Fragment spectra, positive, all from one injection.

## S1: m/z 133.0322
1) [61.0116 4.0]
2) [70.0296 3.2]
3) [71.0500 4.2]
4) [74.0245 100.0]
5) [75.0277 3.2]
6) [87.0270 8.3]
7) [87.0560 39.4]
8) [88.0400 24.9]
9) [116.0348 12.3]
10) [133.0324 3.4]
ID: Ion formula probably C5H9O2S+. Another ion of the same compound would help confirm this. Some main peaks are unassigned, so the spectrum may be mixed. RT 53 s.

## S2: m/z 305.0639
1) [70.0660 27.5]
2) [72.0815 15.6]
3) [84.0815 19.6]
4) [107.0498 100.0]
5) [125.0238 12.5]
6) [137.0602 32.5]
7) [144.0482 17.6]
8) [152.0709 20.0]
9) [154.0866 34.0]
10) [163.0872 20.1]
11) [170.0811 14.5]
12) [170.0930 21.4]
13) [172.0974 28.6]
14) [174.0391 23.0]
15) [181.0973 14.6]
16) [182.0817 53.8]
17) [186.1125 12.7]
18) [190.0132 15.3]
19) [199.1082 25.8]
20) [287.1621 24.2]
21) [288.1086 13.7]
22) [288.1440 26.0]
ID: By mass alone: 172.0974 C8H14NO3+, 170.0930 C7H12N3O2+, 125.0238 C6H5O3+, 107.0498 C7H7O+, 84.0815 C5H10N+, 72.0815 C4H10N+, 70.0660 C4H8N+. Often a marker: 84.0815 (lysine or pipecolate immonium), 70.0660 (proline immonium); isomers are possible. RT 53 s.

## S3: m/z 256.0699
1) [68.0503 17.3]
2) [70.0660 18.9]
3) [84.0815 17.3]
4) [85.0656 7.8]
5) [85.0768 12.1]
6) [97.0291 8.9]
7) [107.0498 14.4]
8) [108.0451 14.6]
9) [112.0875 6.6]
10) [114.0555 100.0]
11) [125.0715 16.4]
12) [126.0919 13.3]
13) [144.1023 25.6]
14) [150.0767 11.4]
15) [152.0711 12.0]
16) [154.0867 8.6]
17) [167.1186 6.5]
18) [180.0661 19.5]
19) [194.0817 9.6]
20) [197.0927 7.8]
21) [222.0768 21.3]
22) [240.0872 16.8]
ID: By mass alone: 152.0711 C8H10NO2+, 150.0767 C5H12NO4+, 125.0715 C6H9N2O+, 114.0555 C5H8NO2+, 112.0875 C5H10N3+, 108.0451 C6H6NO+, 107.0498 C7H7O+, 97.0291 C5H5O2+, 85.0768 C4H9N2+, 85.0656 C5H9O+, 70.0660 C4H8N+, 68.0503 C4H6N+. Often a marker: 70.0660 (proline immonium); isomers are possible. RT 53 s.

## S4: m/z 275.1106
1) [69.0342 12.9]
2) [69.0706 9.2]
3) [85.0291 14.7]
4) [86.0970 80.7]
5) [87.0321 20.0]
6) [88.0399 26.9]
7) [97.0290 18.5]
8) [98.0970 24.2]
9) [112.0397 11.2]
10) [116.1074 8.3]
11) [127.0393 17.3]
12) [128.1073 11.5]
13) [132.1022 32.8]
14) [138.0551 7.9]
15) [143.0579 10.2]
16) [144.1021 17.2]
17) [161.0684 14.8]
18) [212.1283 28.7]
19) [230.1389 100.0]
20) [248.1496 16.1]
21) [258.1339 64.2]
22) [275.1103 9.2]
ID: By mass alone: 132.1022 C6H14NO2+, 128.1073 C7H14NO+, 116.1074 C6H14NO+, 112.0397 C5H6NO2+, 98.0970 C6H12N+, 97.0290 C5H5O2+, 88.0399 C3H6NO2+, 86.0970 C5H12N+, 85.0291 C4H5O2+, 69.0706 C5H9+, 69.0342 C4H5O+. Often a marker: 86.0970 (leucine or isoleucine immonium); isomers are possible. RT 53 s.

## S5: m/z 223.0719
1) [74.0609 29.7]
2) [84.0815 25.8]
3) [86.0608 42.5] C4H8NO+
4) [108.0450 81.5] C6H6NO+
5) [108.0815 27.7] C7H10N+
6) [123.0558 24.4] C6H7N2O+
7) [136.0623 33.7]
8) [136.0758 32.3] C8H10NO+ (loss of C2HNO3)
9) [145.0763 30.5] C9H9N2+ (loss of CH2O4)
10) [164.0709 43.3] C9H10NO2+ (loss of CHNO2)
11) [167.0818 23.5] C8H11N2O2+ (loss of C2O2)
12) [177.1028 28.6]
13) [178.0511 29.1] C9H8NO3+ (loss of CH3NO)
14) [178.0725 34.3]
15) [178.0867 100.0]
16) [187.0872 26.5]
17) [188.0921 34.6]
18) [205.0977 98.3]
19) [206.0457 30.1] C10H8NO4+ (loss of NH3)
20) [206.0817 53.2]
21) [206.1023 73.7]
22) [223.0741 73.5] precursor
ID: Ion formula probably C10H11N2O4+. A better scan would help confirm this. (p = 0.75). RT 54 s.

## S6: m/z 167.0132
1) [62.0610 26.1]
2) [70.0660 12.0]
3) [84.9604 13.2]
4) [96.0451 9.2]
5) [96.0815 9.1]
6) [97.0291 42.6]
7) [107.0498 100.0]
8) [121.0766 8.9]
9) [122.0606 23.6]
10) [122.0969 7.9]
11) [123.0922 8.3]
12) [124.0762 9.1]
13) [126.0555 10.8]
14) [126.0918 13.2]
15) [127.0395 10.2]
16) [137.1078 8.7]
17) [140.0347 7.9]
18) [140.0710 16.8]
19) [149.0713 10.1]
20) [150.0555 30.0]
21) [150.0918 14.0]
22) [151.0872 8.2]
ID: No confident match or formula. RT 54 s.

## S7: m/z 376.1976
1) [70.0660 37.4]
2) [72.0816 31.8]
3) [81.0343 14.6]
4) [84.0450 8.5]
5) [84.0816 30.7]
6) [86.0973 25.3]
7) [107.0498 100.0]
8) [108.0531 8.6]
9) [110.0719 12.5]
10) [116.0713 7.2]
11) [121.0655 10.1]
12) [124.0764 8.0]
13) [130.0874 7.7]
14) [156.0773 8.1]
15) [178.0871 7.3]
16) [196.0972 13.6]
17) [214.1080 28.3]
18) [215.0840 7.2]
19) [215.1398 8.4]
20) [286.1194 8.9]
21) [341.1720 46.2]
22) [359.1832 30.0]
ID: By mass alone: 156.0773 C6H10N3O2+, 130.0874 C6H12NO2+, 124.0764 C7H10NO+, 121.0655 C8H9O+, 116.0713 C5H10NO2+, 110.0719 C5H8N3+, 107.0498 C7H7O+, 86.0973 C5H12N+, 84.0816 C5H10N+, 84.0450 C4H6NO+, 81.0343 C5H5O+, 72.0816 C4H10N+, 70.0660 C4H8N+. Often a marker: 86.0973 (leucine or isoleucine immonium), 84.0816 (lysine or pipecolate immonium), 70.0660 (proline immonium); isomers are possible. RT 55 s.

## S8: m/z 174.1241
1) [57.0455 3.5] C2H5N2+
2) [70.0660 31.4] C4H8N+
3) [71.0612 19.5] C3H7N2+
4) [72.0816 7.3] C4H10N+
5) [84.0817 10.1] C5H10N+ (loss of C2H6N2O2)
6) [85.0290 4.9] C4H5O2+ (loss of C3H11N3)
7) [86.0609 9.2] C4H8NO+ (loss of C3H8N2O)
8) [86.0971 5.4] C5H12N+ (loss of C2H4N2O2)
9) [87.0448 31.3] C4H7O2+ (loss of C3H9N3)
10) [93.0705 5.1]
11) [101.0241 7.3]
12) [104.0710 9.5] C4H10NO2+ (loss of C3H6N2)
13) [112.0763 20.4] C6H10NO+ (loss of CH6N2O)
14) [116.0713 11.9] C5H10NO2+ (loss of C2H6N2)
15) [128.0712 7.3] C6H10NO2+ (loss of CH6N2)
16) [128.1077 6.4]
17) [129.1029 3.3] C6H13N2O+ (loss of CH3NO)
18) [130.0869 5.8] C6H12NO2+ (loss of CH4N2)
19) [139.0760 3.4]
20) [156.0661 7.1]
21) [156.1024 6.4]
22) [174.1246 100.0] precursor
ID: C7H16N3O2+; most likely C7H15N3O2 as [M+H]+. No structure assigned. (p = 0.84). RT 55 s.

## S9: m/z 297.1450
1) [69.0342 1.8] C4H5O+
2) [87.0446 1.7] C4H7O2+
3) [101.0603 1.6]
4) [107.0497 9.3] C7H7O+
5) [110.0717 4.3]
6) [133.0323 2.0]
7) [135.0918 1.8] C8H11N2+
8) [145.0766 7.5] C9H9N2+
9) [152.0567 5.5] C4H10NO5+
10) [152.0696 1.6]
11) [163.0871 41.6] C9H11N2O+
12) [164.0904 1.8]
13) [166.0728 11.7] C5H12NO5+
14) [174.0767 3.8] C7H12NO4+
15) [192.0875 1.8] C7H14NO5+
16) [207.1123 1.8]
17) [220.0625 1.5]
18) [220.0825 1.9]
19) [261.1427 2.2]
20) [279.1309 2.8]
21) [279.1577 1.9]
22) [297.1451 100.0] precursor
ID: Ion formula probably C14H21N2O5+. Another ion of the same compound would help confirm this. (p = 0.75). RT 55 s.

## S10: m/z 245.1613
1) [70.0660 70.2] C4H8N+
2) [72.0816 47.1] C4H10N+
3) [86.0972 21.0] C5H12N+
4) [105.0706 19.0] C8H9+
5) [113.0602 30.5] C6H9O2+
6) [115.0873 24.0] C5H11N2O+
7) [116.0711 49.9] C5H10NO2+
8) [122.0970 21.4] C8H12N+
9) [133.0655 16.2]
10) [133.0977 19.6] C5H13N2O2+
11) [145.1452 21.0] C6H17N4+
12) [151.0758 70.1]
13) [154.0866 31.7] C8H12NO2+ (loss of C2H9N3O)
14) [164.1072 17.7]
15) [168.1020 17.9] C9H14NO2+ (loss of CH7N3O)
16) [172.0974 48.4] C8H14NO3+ (loss of C2H7N3)
17) [182.1180 19.5]
18) [186.1125 17.8]
19) [200.1287 52.9]
20) [210.1130 37.8]
21) [228.1225 62.1]
22) [245.1631 100.0] precursor
ID: C10H21N4O3+; most likely C10H20N4O3 as [M+H]+. No structure assigned. A better scan would help confirm this. (p = 0.87). RT 55 s.

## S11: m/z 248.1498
1) [70.0659 4.2] C4H8N+
2) [85.0293 7.3] C4H5O2+
3) [86.0609 7.9] C4H8NO+
4) [86.0972 22.1] C5H12N+
5) [87.0448 11.2] C4H7O2+
6) [97.0292 8.8] C5H5O2+
7) [98.0608 16.7] C5H8NO+
8) [98.0971 16.9] C6H12N+
9) [99.0445 4.2] C5H7O2+
10) [107.0498 11.4] C7H7O+
11) [116.0713 4.4] C5H10NO2+
12) [123.0446 10.8] C7H7O2+
13) [126.0555 5.6] C6H8NO2+
14) [127.0396 4.1] C6H7O3+
15) [127.0505 7.9]
16) [143.0454 9.8]
17) [187.0865 4.3]
18) [230.1024 7.3]
19) [230.1394 100.0] C11H20NO4+ (loss of H2O)
20) [231.0768 4.7]
21) [231.1427 15.3]
22) [248.1490 14.0] precursor
ID: Ion formula probably C11H22NO5+. This spectrum alone may not be enough to confirm it. (p = 0.76). RT 55 s.

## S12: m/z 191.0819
1) [81.0456 8.5] C4H5N2+
2) [84.0816 4.5]
3) [85.0654 4.6]
4) [86.0688 6.2]
5) [88.0397 4.7] C3H6NO2+
6) [102.0921 4.7]
7) [103.0953 6.3]
8) [105.0703 4.6] C8H9+ (loss of C2H2N2O2)
9) [133.0651 7.6] C9H9O+ (loss of CH2N2O)
10) [144.1022 5.2]
11) [145.1059 30.2]
12) [145.1420 4.3]
13) [146.0609 7.9] C9H8NO+ (loss of CH3NO)
14) [146.0963 4.5]
15) [147.0557 5.5] C8H7N2O+ (loss of C2H4O)
16) [148.0759 19.8] C9H10NO+ (loss of HNCO)
17) [164.0710 6.8] C9H10NO2+ (loss of HCN)
18) [173.0715 21.8] C10H9N2O+ (loss of H2O)
19) [174.0555 14.7] C10H8NO2+ (loss of NH3)
20) [174.0757 6.3]
21) [174.0915 6.7]
22) [191.0820 100.0] precursor
ID: Ion formula probably C10H11N2O2+. (p = 0.87). RT 56 s.

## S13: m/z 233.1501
1) [70.0660 18.4] C4H8N+
2) [74.0609 40.3] C3H8NO+
3) [85.0294 12.4] C4H5O2+
4) [86.0972 100.0] C5H12N+
5) [90.0556 11.6] C3H8NO2+
6) [95.0612 33.2] C5H7N2+
7) [97.0291 23.4] C5H5O2+
8) [98.0607 17.6] C5H8NO+
9) [102.0555 22.2] C4H8NO2+
10) [116.0712 33.0] C5H10NO2+
11) [128.0711 30.0] C6H10NO2+
12) [142.1233 15.1] C8H16NO+ (loss of C2H5NO3)
13) [162.0765 13.4] C6H12NO4+ (loss of C4H9N)
14) [162.1032 41.2]
15) [170.0808 12.3]
16) [174.0765 19.6] C7H12NO4+ (loss of C3H9N)
17) [187.0876 16.5]
18) [188.0939 16.6]
19) [188.1288 52.0] C9H18NO3+ (loss of CH3NO)
20) [215.0824 45.9]
21) [216.0873 35.5]
22) [216.1232 19.6]
ID: C10H21N2O4+; most likely C10H20N2O4 as [M+H]+. No structure assigned. (p = 0.84). RT 56 s.

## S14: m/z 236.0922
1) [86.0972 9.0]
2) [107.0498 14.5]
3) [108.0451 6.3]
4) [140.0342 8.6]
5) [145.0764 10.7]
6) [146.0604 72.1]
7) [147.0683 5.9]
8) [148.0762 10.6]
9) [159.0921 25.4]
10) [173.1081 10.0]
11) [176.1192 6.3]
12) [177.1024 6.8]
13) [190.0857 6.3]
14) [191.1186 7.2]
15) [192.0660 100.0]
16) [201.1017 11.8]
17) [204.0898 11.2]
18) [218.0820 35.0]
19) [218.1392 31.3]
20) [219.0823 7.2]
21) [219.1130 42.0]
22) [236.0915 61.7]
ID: Mass differences fit H2O to 218.0820, C5H7NO3 to 107.0498. By mass alone: 173.1081 C11H13N2+, 159.0921 C10H11N2+, 148.0762 C9H10NO+, 146.0604 C9H8NO+, 145.0764 C9H9N2+, 108.0451 C6H6NO+, 107.0498 C7H7O+. Often a marker: 159.0921 (tryptophan immonium); isomers are possible. RT 57 s.

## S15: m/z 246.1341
1) [56.9657 13.3]
2) [69.0343 20.3] C4H5O+
3) [70.0660 11.0] C4H8N+
4) [72.0816 17.2] C4H10N+
5) [81.0343 29.1] C5H5O+
6) [84.0451 13.3] C4H6NO+
7) [84.0815 11.7] C5H10N+
8) [85.0292 51.4] C4H5O2+
9) [85.0655 30.4] C5H9O+
10) [86.0971 11.3] C5H12N+
11) [97.0291 31.7] C5H5O2+
12) [99.0448 14.8] C5H7O2+
13) [109.0290 33.2] C6H5O2+
14) [118.0869 13.4] C5H12NO2+
15) [127.0395 50.6] C6H7O3+
16) [130.0868 9.2] C6H12NO2+
17) [151.0757 15.1] C9H11O2+ (loss of C2H9NO3)
18) [174.9919 54.3]
19) [193.0025 100.0]
20) [200.1285 18.0] C10H18NO3+ (loss of CH2O2)
21) [228.1230 18.4]
22) [246.1352 24.9] precursor
ID: Composition C11H20NO5+; not identified further. A better scan would help confirm this. (p = 0.97). RT 57 s.

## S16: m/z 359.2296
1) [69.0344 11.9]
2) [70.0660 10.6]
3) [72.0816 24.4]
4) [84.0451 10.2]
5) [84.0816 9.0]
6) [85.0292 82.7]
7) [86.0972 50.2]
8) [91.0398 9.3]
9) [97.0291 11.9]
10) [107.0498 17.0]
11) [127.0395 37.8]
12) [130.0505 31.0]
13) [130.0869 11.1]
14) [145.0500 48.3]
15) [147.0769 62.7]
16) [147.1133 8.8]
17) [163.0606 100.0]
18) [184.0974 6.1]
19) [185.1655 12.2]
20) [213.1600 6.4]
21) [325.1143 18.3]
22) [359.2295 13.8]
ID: By mass alone: 147.1133 C6H15N2O2+, 147.0769 C5H11N2O3+, 130.0869 C6H12NO2+, 130.0505 C5H8NO3+, 127.0395 C6H7O3+, 107.0498 C7H7O+, 97.0291 C5H5O2+, 91.0398 C3H7O3+, 86.0972 C5H12N+, 85.0292 C4H5O2+, 84.0816 C5H10N+, 84.0451 C4H6NO+, 72.0816 C4H10N+, 70.0660 C4H8N+, 69.0344 C4H5O+. Often a marker: 86.0972 (leucine or isoleucine immonium); isomers are possible. RT 58 s.

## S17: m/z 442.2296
1) [69.0343 23.9] C4H5O+
2) [70.0660 61.7] C4H8N+
3) [74.0609 22.4] C3H8NO+
4) [83.0861 13.3] C6H11+
5) [84.0815 17.4] C5H10N+
6) [85.0292 56.8] C4H5O2+
7) [86.0972 24.2] C5H12N+
8) [97.0292 22.1] C5H5O2+
9) [101.0604 48.5] C5H9O2+
10) [107.0498 30.6] C7H7O+
11) [118.1231 14.1] C6H16NO+
12) [127.0394 24.1] C6H7O3+
13) [142.1232 41.9] C8H16NO+
14) [206.1031 14.1] C8H16NO5+
15) [237.0285 17.7]
16) [244.1546 38.5]
17) [262.1657 76.8] C12H24NO5+
18) [311.0645 62.7]
19) [327.0597 45.6]
20) [424.2193 100.0] C18H34NO10+ (loss of H2O)
21) [425.2239 24.6]
22) [442.2304 86.6] precursor
ID: C18H36NO11+; most likely C18H35NO11 as [M+H]+. No structure assigned. (p = 0.84). RT 58 s.

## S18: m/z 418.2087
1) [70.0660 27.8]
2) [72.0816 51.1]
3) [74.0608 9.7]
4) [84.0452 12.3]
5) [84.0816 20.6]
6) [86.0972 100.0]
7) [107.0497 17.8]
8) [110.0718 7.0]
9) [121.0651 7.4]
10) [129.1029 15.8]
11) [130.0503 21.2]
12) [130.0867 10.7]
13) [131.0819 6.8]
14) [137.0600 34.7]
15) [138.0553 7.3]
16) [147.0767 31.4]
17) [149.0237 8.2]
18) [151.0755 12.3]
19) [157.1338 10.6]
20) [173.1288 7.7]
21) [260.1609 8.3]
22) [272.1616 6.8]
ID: By mass alone: 149.0237 C8H5O3+, 147.0767 C5H11N2O3+, 138.0553 C7H8NO2+, 131.0819 C5H11N2O2+, 130.0867 C6H12NO2+, 130.0503 C5H8NO3+, 129.1029 C6H13N2O+, 121.0651 C8H9O+, 110.0718 C5H8N3+, 107.0497 C7H7O+, 86.0972 C5H12N+, 84.0816 C5H10N+, 84.0452 C4H6NO+, 74.0608 C3H8NO+, 72.0816 C4H10N+, 70.0660 C4H8N+. Often a marker: 86.0972 (leucine or isoleucine immonium), 84.0816 (lysine or pipecolate immonium), 70.0660 (proline immonium); isomers are possible. RT 58 s.

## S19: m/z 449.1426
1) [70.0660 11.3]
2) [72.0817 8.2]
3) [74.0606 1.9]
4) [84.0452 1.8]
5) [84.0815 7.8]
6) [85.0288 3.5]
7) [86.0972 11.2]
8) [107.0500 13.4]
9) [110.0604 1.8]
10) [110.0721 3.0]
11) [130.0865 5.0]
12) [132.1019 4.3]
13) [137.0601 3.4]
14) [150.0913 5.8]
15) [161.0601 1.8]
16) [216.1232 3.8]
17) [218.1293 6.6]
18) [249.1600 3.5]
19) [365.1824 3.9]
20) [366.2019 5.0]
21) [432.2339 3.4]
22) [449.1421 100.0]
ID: By mass alone: 130.0865 C6H12NO2+, 110.0721 C5H8N3+, 110.0604 C6H8NO+, 107.0500 C7H7O+, 86.0972 C5H12N+, 85.0288 C4H5O2+, 84.0815 C5H10N+, 84.0452 C4H6NO+, 74.0606 C3H8NO+, 72.0817 C4H10N+, 70.0660 C4H8N+. Often a marker: 110.0721 (histidine immonium), 86.0972 (leucine or isoleucine immonium), 84.0815 (lysine or pipecolate immonium); isomers are possible. Candidate ion formulas, none certain: C18H21N6O8+ 0.21. RT 58 s.

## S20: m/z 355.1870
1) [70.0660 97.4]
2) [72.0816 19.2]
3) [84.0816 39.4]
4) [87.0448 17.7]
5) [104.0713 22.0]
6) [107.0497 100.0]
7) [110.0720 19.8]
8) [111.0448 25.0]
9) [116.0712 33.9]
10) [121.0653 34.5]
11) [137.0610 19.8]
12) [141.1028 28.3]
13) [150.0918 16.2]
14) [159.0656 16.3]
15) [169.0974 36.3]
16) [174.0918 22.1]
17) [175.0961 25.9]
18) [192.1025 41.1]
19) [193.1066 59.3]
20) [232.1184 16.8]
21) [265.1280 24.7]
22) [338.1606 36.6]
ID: Mass differences fit NH3 to 338.1606. By mass alone: 150.0918 C9H12NO+, 141.1028 C7H13N2O+, 121.0653 C8H9O+, 116.0712 C5H10NO2+, 111.0448 C6H7O2+, 110.0720 C5H8N3+, 107.0497 C7H7O+, 104.0713 C4H10NO2+, 87.0448 C4H7O2+, 84.0816 C5H10N+, 72.0816 C4H10N+, 70.0660 C4H8N+. Often a marker: 110.0720 (histidine immonium), 84.0816 (lysine or pipecolate immonium), 70.0660 (proline immonium); isomers are possible. RT 58 s.

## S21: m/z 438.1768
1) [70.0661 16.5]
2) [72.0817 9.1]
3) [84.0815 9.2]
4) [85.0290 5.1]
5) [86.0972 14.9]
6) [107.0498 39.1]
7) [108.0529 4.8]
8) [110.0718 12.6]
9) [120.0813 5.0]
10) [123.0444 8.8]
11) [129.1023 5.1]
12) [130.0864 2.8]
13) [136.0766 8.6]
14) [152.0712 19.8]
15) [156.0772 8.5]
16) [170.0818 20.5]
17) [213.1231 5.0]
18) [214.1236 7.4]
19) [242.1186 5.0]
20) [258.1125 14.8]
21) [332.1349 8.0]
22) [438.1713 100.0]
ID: By mass alone: 170.0818 C8H12NO3+, 156.0772 C6H10N3O2+, 152.0712 C8H10NO2+, 136.0766 C8H10NO+, 123.0444 C7H7O2+, 120.0813 C8H10N+, 110.0718 C5H8N3+, 107.0498 C7H7O+, 86.0972 C5H12N+, 85.0290 C4H5O2+, 84.0815 C5H10N+, 72.0817 C4H10N+. Often a marker: 136.0766 (tyrosine immonium), 110.0718 (histidine immonium), 86.0972 (leucine or isoleucine immonium); isomers are possible. RT 59 s.

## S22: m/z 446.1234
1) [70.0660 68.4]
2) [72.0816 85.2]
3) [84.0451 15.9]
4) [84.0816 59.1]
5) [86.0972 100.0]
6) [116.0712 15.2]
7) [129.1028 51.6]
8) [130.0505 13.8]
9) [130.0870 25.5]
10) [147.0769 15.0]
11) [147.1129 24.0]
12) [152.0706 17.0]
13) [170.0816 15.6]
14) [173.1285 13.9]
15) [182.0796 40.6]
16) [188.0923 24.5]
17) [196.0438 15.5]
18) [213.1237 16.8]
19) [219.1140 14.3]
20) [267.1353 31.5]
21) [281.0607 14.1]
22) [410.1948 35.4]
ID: Candidate ion formulas, none certain: C17H24N3O9S+ 0.86; C20H21ClN5O5+ 0.09. Top candidate: [M+H]+ of C17H23N3O9S. If C17H24N3O9S+: fragment formulas: 281.0607 C12H13N2O4S+, 267.1353 C13H19N2O4+, 219.1140 C12H15N2O2+, 213.1237 C10H17N2O3+, 196.0438 C9H10NO2S+, 188.0923 C8H14NO4+, 173.1285 C8H17N2O2+, 170.0816 C8H12NO3+, 152.0706 C8H10NO2+, 147.1129 C6H15N2O2+, 147.0769 C5H11N2O3+, 130.0870 C6H12NO2+, 130.0505 C5H8NO3+, 129.1028 C6H13N2O+, 116.0712 C5H10NO2+, 86.0972 C5H12N+, 84.0816 C5H10N+, 84.0451 C4H6NO+, 72.0816 C4H10N+, 70.0660 C4H8N+. RT 59 s.

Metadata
Sample origin: Cyrtopodium glutiniferum
Instrument: Q Exactive Plus
Preparation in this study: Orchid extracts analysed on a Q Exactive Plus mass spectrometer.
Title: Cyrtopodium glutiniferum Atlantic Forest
